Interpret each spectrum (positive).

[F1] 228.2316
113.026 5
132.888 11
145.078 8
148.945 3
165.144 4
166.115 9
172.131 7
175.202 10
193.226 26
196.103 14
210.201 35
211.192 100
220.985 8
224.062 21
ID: Tentative composition C14H30NO+. Much of the strong signal is not assigned to this ion. It comes off at 450 s.

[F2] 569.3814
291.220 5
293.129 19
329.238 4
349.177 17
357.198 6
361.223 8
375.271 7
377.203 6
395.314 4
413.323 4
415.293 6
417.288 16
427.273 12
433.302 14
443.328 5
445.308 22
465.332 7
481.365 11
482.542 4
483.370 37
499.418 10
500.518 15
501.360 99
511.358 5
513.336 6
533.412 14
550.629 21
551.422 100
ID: The ion is C35H53O6+. A better scan would help confirm this. Much of the strong signal is not assigned to this ion. It comes off at 450 s.

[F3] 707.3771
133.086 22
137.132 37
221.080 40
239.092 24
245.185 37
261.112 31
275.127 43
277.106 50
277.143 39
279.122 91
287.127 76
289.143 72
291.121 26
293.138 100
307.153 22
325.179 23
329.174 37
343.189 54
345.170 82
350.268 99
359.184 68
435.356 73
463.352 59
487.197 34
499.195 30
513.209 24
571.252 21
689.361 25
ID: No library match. No confident formula. Fragments with one fitting formula: 137.132 C10H17+, 133.086 C6H13O3+. Often a marker: 133.086 (polyethylene glycol unit); isomers are possible. It comes off at 451 s.

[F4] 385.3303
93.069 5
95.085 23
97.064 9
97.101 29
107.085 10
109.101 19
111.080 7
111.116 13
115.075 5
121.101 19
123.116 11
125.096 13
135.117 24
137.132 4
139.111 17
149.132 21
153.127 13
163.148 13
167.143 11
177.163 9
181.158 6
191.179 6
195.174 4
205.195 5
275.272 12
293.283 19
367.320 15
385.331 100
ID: Tentatively the lipid MG 20:1 (C23H44O4, [M+H]+). Confidence 0.59. It comes off at 456 s.
Peak assignments: 385.331 C23H45O4+ precursor | 367.320 C23H43O3+ (H2O lost) | 293.283 C20H37O+ (C3H8O3 lost) | 275.272 C20H35+ (C3H10O4 lost) | 205.195 C15H25+ (C8H20O4 lost) | 195.174 C13H23O+ (C10H22O3 lost) | 191.179 C14H23+ (C9H22O4 lost) | 181.158 C12H21O+ | 177.163 C13H21+ | 167.143 C11H19O+ | 163.148 C12H19+ | 153.127 C10H17O+ | 149.132 C11H17+ | 139.111 C9H15O+ | 137.132 C10H17+ | 135.117 C10H15+ | 125.096 C8H13O+ | 123.116 C9H15+ | 121.101 C9H13+ | 115.075 C6H11O2+ | 111.116 C8H15+ | 111.080 C7H11O+ | 109.101 C8H13+ | 107.085 C8H11+ | 97.101 C7H13+ | 97.064 C6H9O+ | 95.085 C7H11+ | 93.069 C7H9+

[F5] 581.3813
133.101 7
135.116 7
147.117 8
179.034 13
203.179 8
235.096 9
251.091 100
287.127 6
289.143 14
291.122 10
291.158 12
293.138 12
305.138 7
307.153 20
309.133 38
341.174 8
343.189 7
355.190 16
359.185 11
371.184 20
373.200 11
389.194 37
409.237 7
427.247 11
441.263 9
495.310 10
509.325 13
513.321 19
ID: Tentative composition C36H53O6+. Confidence 0.58. It comes off at 468 s.
Peak assignments: 513.321 C31H45O6+ (C5H8 lost) | 509.325 C32H45O5+ (C4H8O lost) | 495.310 C31H43O5+ (C5H10O lost) | 441.263 C27H37O5+ (C9H16O lost) | 427.247 C26H35O5+ (C10H18O lost) | 409.237 C26H33O4+ (C10H20O2 lost) | 389.194 C22H29O6+ (C14H24 lost) | 373.200 C22H29O5+ | 371.184 C22H27O5+ | 359.185 C21H27O5+ | 355.190 C22H27O4+ | 343.189 C21H27O4+ | 341.174 C21H25O4+ | 309.133 C16H21O6+ | 307.153 C17H23O5+ | 305.138 C17H21O5+ | 293.138 C16H21O5+ | 291.158 C17H23O4+ | 291.122 C16H19O5+ | 289.143 C17H21O4+ | 287.127 C17H19O4+ | 251.091 C13H15O5+ | 235.096 C13H15O4+ | 203.179 C15H23+ | 179.034 C9H7O4+ | 147.117 C11H15+ | 135.116 C10H15+ | 133.101 C10H13+

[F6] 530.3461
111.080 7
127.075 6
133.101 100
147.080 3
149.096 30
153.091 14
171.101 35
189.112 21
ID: Likely formula C31H44O6 ([M+NH4]+, ion C31H48NO6+). Confidence 0.86. It comes off at 470 s.
Peak assignments: 189.112 C9H17O4+ | 171.101 C9H15O3+ | 153.091 C9H13O2+ | 149.096 C10H13O+ | 133.101 C10H13+ | 127.075 C7H11O2+ | 111.080 C7H11O+

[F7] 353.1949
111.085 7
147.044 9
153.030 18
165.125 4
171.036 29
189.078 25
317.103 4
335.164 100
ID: The ion is C19H29O6+. A better scan would help confirm this. Much of the strong signal is not assigned to this ion. It comes off at 471 s.

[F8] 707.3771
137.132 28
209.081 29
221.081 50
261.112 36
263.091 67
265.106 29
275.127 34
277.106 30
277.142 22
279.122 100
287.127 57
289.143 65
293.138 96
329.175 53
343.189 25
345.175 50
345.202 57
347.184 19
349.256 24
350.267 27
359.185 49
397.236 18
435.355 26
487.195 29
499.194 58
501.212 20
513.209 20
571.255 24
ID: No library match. No confident formula. Fragments with one fitting formula: 137.132 C10H17+. It comes off at 472 s.

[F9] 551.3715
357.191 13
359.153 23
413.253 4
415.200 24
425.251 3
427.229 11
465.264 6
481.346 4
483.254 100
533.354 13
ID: Tentative composition C35H51O5+. A better scan would help confirm this. Much of the strong signal is not assigned to this ion. It comes off at 473 s.

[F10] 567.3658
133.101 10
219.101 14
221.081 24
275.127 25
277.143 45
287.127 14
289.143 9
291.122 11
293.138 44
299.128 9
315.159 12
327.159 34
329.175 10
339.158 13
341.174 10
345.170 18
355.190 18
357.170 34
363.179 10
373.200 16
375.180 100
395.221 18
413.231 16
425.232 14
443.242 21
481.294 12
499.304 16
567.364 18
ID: Likely formula C35H50O6 ([M+H]+, ion C35H51O6+). Confidence 0.88. It comes off at 473 s.
Peak assignments: 567.364 C35H51O6+ precursor | 499.304 C30H43O6+ (C5H8 lost) | 481.294 C30H41O5+ (C5H10O lost) | 443.242 C26H35O6+ (C9H16 lost) | 425.232 C26H33O5+ (C9H18O lost) | 413.231 C25H33O5+ (C10H18O lost) | 395.221 C25H31O4+ (C10H20O2 lost) | 375.180 C21H27O6+ (C14H24 lost) | 373.200 C22H29O5+ (C13H22O lost) | 363.179 C20H27O6+ | 357.170 C21H25O5+ | 355.190 C22H27O4+ | 345.170 C20H25O5+ | 341.174 C21H25O4+ | 339.158 C21H23O4+ | 329.175 C20H25O4+ | 327.159 C20H23O4+ | 315.159 C19H23O4+ | 299.128 C18H19O4+ | 293.138 C16H21O5+ | 291.122 C16H19O5+ | 289.143 C17H21O4+ | 287.127 C17H19O4+ | 277.143 C16H21O4+ | 275.127 C16H19O4+ | 221.081 C12H13O4+ | 219.101 C13H15O3+ | 133.101 C10H13+

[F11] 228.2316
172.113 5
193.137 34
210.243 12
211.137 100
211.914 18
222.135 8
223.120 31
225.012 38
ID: Tentative composition C14H30NO+. A better scan would help confirm this. Much of the strong signal is not assigned to this ion. It comes off at 477 s.

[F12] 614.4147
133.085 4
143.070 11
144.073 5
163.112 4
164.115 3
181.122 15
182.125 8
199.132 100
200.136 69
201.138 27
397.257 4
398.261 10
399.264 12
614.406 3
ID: Tentative composition C33H58NO9+. What was isolated is the M+2 isotope of that ion. Confidence 0.61. It comes off at 477 s.

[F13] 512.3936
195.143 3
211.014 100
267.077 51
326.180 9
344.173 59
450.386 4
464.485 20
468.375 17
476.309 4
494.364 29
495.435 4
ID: Tentative composition C29H54NO6+. A better scan would help confirm this. Much of the strong signal is not assigned to this ion. It comes off at 477 s.

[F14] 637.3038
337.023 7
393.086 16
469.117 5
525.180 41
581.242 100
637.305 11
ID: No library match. Formula candidates: C27H50NaO15+ (score 0.35, explains 100%). Losses from the precursor: C4H8 to 581.242. It comes off at 479 s.

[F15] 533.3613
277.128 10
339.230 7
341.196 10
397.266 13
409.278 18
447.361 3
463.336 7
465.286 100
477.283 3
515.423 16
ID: Tentative composition C35H49O4+. This ion alone may not settle the call. Much of the strong signal is not assigned to this ion. It comes off at 479 s.

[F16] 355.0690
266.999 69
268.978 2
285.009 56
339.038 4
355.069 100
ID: Reads as siloxane background ion. Confidence 0.95. It comes off at 480 s.

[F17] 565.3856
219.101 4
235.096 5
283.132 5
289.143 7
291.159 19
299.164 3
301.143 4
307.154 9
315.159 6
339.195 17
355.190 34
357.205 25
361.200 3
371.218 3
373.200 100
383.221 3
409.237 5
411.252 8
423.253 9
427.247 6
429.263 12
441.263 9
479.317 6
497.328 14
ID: Tentative composition C36H53O5+. Likely class: Prenol lipids. Confidence 0.88. It comes off at 481 s.
Peak assignments: 497.328 C31H45O5+ (C5H8 lost) | 479.317 C31H43O4+ (C5H10O lost) | 441.263 C27H37O5+ (C9H16 lost) | 429.263 C26H37O5+ (C10H16 lost) | 427.247 C26H35O5+ (C10H18 lost) | 423.253 C27H35O4+ (C9H18O lost) | 411.252 C26H35O4+ (C10H18O lost) | 409.237 C26H33O4+ (C10H20O lost) | 373.200 C22H29O5+ (C14H24 lost) | 357.205 C22H29O4+ | 355.190 C22H27O4+ | 339.195 C22H27O3+ | 315.159 C19H23O4+ | 307.154 C17H23O5+ | 291.159 C17H23O4+ | 289.143 C17H21O4+ | 283.132 C18H19O3+ | 235.096 C13H15O4+

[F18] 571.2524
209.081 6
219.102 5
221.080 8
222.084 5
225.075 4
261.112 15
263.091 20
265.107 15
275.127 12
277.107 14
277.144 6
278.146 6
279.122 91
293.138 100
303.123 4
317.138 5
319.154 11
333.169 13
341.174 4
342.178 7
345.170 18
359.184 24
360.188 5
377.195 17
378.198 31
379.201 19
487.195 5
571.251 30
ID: Likely formula C31H38O10 ([M+H]+, ion C31H39O10+). Confidence 0.74. It comes off at 496 s.
Peak assignments: 571.251 C31H39O10+ precursor | 487.195 C26H31O9+ (C5H8O lost) | 378.198 C28H26O+• | 377.195 C21H29O6+ (C10H10O4 lost) | 359.184 C21H27O5+ | 345.170 C20H25O5+ | 341.174 C21H25O4+ | 333.169 C19H25O5+ | 319.154 C18H23O5+ | 317.138 C18H21O5+ | 303.123 C17H19O5+ | 293.138 C16H21O5+ | 279.122 C15H19O5+ | 277.144 C16H21O4+ | 277.107 C15H17O5+ | 275.127 C16H19O4+ | 265.107 C14H17O5+ | 263.091 C14H15O5+ | 261.112 C15H17O4+ | 225.075 C11H13O5+ | 221.080 C12H13O4+ | 219.102 C13H15O3+ | 209.081 C11H13O4+
Chance of each structure for C31H38O10 [M+H]+: COc1c(C=O)c(OC)c2c(c1C=O)OC(c1c(OC)c(C=O)c(OC)c(C=O)c1OC)C(C(C)C)C2CC(C)C (14%) | other (86%)

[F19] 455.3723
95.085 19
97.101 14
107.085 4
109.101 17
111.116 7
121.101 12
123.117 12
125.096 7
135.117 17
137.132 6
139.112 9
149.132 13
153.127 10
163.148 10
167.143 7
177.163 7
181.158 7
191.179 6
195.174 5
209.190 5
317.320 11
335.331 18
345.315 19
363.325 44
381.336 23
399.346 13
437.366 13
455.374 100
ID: Tentative composition C27H51O5+. Confidence 0.86. It comes off at 498 s.
Peak assignments: 455.374 C27H51O5+ precursor | 399.346 C24H47O4+ (C3H4O lost) | 381.336 C24H45O3+ (C3H6O2 lost) | 363.325 C24H43O2+ (C3H8O3 lost) | 345.315 C24H41O+ (C3H10O4 lost) | 335.331 C23H43O+ (C4H8O4 lost) | 317.320 C23H41+ (C4H10O5 lost) | 209.190 C14H25O+ | 195.174 C13H23O+ | 191.179 C14H23+ | 181.158 C12H21O+ | 177.163 C13H21+ | 167.143 C11H19O+ | 163.148 C12H19+ | 153.127 C10H17O+ | 149.132 C11H17+ | 139.112 C9H15O+ | 137.132 C10H17+ | 135.117 C10H15+ | 125.096 C8H13O+ | 123.117 C9H15+ | 121.101 C9H13+ | 111.116 C8H15+ | 109.101 C8H13+ | 107.085 C8H11+ | 97.101 C7H13+ | 95.085 C7H11+

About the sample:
Source given for the study: soil microbial community
Mass spectrometer: LTQ Orbitrap Velos Pro
Preparation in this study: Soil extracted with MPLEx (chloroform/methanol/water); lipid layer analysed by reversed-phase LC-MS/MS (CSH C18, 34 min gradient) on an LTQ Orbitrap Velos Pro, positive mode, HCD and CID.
Time: 10 min after wet-up
Material: arid grassland soil
Method: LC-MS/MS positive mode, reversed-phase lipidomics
Treatment: rewetting with water to 19% gravimetric water
Data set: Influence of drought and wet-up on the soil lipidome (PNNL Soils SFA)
